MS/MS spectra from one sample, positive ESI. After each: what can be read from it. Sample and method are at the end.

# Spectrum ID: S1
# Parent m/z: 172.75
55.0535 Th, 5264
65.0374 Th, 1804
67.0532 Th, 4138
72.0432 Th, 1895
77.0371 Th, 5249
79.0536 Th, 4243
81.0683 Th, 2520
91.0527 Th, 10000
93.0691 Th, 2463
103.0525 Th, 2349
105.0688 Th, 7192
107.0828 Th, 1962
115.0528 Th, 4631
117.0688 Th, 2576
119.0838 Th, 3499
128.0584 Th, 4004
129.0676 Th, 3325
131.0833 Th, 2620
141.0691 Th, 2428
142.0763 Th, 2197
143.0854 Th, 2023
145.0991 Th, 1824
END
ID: Formula: undetermined. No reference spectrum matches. RT = 7.5 min

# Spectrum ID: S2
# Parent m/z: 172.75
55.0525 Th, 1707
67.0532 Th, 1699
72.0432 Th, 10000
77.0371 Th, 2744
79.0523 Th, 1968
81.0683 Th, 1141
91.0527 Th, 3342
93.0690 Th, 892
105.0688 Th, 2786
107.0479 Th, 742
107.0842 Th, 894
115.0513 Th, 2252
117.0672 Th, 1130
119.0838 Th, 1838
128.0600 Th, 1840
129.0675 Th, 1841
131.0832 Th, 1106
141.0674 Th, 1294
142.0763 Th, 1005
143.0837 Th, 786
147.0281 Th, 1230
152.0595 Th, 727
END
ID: Formula: undetermined. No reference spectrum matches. RT = 7.5 min

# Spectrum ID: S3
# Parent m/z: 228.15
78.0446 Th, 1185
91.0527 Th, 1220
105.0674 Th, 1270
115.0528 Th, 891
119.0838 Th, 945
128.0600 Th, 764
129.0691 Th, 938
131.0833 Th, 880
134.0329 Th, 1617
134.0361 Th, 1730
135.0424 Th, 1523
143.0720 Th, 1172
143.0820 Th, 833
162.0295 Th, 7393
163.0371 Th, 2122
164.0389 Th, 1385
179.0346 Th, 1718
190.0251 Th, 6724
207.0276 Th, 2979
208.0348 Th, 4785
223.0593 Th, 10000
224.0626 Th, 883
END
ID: Formula: undetermined. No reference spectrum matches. RT = 7.5 min

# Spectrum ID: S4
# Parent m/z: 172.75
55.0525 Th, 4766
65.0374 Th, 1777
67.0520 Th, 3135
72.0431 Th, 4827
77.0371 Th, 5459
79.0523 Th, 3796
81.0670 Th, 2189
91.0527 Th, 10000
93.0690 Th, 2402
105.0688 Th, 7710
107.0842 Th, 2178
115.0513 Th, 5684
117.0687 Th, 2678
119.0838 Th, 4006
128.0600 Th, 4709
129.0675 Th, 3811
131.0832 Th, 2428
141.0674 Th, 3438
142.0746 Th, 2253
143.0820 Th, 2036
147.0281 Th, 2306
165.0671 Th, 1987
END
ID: Formula: undetermined. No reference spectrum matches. RT = 7.5 min

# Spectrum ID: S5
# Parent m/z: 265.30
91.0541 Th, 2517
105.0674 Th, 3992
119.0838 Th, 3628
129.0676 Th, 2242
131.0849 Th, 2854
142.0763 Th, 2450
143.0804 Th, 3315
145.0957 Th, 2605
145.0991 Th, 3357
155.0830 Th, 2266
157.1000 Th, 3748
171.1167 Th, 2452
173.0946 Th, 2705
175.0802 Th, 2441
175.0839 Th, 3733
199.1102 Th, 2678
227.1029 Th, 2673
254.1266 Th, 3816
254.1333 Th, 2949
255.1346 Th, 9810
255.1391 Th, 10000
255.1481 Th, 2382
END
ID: Formula: undetermined. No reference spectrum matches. RT = 7.5 min

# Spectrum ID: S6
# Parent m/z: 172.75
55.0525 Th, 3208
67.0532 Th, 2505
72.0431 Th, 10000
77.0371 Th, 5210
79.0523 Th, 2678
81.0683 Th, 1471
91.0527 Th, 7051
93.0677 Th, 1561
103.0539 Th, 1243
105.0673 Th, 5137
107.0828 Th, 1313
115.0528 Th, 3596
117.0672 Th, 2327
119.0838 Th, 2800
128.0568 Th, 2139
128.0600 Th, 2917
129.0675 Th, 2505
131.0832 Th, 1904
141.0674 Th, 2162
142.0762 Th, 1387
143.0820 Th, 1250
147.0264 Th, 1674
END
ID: Formula: undetermined. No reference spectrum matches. RT = 7.5 min

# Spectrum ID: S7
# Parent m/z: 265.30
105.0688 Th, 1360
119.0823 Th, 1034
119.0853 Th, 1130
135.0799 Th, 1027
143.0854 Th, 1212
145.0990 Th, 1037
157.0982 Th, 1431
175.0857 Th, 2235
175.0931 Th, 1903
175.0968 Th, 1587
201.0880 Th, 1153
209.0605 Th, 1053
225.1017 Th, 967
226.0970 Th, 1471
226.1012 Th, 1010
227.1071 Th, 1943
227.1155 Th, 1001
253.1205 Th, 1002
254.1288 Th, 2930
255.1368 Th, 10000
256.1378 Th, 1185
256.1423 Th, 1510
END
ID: Formula: undetermined. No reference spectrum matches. RT = 7.5 min

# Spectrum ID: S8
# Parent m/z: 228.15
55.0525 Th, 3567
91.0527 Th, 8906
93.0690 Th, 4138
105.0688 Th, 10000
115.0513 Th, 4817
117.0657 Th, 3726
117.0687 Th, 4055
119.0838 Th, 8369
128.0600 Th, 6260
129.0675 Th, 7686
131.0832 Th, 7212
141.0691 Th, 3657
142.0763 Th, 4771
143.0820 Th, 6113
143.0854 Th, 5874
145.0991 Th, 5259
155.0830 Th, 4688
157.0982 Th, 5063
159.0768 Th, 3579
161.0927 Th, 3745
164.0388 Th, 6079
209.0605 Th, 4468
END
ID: Small ions: 143.0854 C11H11+. Formula: undetermined. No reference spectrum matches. RT = 7.5 min

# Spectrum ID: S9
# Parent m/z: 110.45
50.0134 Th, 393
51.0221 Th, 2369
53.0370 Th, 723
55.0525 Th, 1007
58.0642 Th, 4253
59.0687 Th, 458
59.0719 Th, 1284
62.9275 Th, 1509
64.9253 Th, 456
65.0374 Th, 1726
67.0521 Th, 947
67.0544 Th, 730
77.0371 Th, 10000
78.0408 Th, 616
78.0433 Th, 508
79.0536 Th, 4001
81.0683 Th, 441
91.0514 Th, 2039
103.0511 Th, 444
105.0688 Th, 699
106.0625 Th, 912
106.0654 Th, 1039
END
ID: Formula: undetermined. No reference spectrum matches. RT = 7.5 min

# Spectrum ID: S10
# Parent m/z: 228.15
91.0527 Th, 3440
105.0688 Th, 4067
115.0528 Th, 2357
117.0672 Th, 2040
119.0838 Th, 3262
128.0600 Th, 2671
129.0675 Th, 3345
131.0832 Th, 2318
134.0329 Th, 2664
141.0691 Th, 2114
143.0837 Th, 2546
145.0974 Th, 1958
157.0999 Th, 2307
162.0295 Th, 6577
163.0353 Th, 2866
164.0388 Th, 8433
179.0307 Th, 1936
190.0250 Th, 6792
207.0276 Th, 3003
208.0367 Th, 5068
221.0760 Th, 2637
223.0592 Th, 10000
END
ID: Formula: undetermined. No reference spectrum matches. RT = 7.5 min

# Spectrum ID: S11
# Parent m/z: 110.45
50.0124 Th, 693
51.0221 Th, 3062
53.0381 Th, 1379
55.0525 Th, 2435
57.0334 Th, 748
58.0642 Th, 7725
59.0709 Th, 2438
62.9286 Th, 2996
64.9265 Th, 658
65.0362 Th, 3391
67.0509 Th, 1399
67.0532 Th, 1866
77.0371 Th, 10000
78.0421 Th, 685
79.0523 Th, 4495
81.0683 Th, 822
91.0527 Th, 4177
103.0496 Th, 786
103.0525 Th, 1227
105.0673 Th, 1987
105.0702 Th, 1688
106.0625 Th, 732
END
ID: Formula: undetermined. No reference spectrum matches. RT = 7.5 min

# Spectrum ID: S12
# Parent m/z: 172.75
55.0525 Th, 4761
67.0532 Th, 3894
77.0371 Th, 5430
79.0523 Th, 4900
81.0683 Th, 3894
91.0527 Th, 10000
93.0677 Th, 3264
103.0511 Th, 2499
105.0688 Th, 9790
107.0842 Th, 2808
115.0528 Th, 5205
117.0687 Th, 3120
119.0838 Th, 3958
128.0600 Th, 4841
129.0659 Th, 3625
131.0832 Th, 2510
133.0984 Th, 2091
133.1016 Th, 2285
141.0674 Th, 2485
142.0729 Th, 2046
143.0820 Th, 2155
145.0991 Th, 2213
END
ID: Formula: undetermined. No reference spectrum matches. RT = 7.5 min

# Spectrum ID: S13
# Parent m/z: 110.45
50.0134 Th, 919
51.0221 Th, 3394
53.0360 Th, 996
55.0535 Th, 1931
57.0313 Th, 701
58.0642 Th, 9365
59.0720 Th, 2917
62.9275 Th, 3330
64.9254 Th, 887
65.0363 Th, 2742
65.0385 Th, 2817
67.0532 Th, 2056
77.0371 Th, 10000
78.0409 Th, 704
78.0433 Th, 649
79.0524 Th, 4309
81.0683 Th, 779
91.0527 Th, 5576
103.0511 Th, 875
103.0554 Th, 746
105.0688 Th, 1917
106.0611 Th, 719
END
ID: Formula: undetermined. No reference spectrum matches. RT = 7.5 min

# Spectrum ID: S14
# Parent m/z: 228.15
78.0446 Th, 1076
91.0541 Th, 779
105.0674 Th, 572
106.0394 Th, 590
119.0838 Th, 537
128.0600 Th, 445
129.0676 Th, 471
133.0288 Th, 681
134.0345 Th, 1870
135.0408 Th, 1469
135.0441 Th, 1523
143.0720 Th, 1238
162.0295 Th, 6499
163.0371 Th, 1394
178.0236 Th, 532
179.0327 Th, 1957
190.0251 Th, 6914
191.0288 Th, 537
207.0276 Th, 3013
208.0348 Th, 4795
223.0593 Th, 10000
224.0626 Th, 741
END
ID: Small ions: 91.0541 C7H7+. Formula: undetermined. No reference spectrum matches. RT = 7.5 min

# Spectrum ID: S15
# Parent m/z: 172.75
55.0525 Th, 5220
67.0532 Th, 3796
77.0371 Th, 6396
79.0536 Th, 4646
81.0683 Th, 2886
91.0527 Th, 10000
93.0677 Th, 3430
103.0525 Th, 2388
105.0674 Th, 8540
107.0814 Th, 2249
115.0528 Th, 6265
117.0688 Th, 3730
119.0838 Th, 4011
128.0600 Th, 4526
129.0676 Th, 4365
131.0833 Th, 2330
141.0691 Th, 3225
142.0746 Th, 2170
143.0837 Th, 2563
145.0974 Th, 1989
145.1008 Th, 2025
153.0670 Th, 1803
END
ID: Formula: undetermined. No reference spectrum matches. RT = 7.5 min

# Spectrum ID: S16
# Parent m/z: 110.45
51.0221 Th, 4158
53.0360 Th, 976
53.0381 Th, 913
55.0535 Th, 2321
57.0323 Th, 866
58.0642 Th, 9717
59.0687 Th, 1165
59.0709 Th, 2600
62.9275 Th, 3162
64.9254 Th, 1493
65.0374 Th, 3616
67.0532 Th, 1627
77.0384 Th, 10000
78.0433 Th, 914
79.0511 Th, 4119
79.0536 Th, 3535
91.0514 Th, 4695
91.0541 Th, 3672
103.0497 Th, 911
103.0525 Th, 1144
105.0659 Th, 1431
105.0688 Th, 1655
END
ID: Formula: undetermined. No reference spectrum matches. RT = 7.5 min

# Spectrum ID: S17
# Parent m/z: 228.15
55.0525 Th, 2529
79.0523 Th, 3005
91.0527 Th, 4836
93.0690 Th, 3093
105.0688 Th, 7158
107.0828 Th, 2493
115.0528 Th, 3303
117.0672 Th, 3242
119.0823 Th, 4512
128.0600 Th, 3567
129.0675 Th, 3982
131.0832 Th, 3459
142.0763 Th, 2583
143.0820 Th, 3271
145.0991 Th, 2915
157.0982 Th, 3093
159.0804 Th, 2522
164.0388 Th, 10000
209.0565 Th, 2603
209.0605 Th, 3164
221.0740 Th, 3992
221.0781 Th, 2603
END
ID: Formula: undetermined. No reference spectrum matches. RT = 7.5 min

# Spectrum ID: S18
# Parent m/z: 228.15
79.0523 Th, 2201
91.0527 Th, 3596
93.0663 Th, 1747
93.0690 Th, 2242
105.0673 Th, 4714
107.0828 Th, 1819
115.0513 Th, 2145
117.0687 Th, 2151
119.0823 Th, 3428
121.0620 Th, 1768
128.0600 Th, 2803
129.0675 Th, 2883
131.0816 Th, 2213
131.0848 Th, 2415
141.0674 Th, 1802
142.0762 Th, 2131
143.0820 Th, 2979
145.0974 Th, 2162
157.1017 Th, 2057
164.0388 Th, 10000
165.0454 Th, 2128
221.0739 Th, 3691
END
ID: Small ions: 157.1017 C12H13+. Formula: undetermined. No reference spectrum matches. RT = 7.5 min

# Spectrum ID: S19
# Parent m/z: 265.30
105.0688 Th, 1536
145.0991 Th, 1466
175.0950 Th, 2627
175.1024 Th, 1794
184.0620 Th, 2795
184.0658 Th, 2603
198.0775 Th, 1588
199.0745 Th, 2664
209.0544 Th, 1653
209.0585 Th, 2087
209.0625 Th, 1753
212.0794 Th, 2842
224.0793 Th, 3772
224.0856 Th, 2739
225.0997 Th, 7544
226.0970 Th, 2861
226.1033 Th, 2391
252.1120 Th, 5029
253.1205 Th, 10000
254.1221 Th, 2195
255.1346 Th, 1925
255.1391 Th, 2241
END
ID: Formula: undetermined. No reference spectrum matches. RT = 7.5 min

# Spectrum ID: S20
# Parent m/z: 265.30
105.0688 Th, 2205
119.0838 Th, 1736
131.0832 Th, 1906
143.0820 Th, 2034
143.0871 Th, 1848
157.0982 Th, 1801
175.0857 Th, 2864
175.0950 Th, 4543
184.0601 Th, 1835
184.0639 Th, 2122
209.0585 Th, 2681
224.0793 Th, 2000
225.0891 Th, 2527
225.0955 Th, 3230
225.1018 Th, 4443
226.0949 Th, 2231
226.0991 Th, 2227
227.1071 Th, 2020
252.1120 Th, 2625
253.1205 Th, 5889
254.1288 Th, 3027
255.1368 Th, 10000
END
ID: Formula: undetermined. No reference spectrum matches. RT = 7.5 min

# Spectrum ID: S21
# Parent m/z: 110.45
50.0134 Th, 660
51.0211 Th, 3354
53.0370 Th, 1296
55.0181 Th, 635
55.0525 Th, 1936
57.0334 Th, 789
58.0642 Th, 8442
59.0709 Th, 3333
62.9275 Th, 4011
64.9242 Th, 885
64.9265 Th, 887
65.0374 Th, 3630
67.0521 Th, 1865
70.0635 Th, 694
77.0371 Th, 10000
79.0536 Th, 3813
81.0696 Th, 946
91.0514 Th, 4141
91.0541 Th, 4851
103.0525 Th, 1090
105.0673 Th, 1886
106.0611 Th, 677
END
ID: Formula: undetermined. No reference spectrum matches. RT = 7.5 min

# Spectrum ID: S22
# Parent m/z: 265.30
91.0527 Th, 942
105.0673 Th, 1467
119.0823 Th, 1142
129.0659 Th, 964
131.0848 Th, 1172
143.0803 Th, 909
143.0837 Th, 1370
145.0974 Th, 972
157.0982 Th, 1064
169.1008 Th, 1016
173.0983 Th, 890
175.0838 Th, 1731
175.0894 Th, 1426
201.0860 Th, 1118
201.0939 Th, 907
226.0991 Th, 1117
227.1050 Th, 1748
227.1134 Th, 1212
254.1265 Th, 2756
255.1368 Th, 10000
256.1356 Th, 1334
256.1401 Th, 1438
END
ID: Formula: undetermined. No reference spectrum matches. RT = 7.5 min

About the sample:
Organism listed for the study: Water
Preparation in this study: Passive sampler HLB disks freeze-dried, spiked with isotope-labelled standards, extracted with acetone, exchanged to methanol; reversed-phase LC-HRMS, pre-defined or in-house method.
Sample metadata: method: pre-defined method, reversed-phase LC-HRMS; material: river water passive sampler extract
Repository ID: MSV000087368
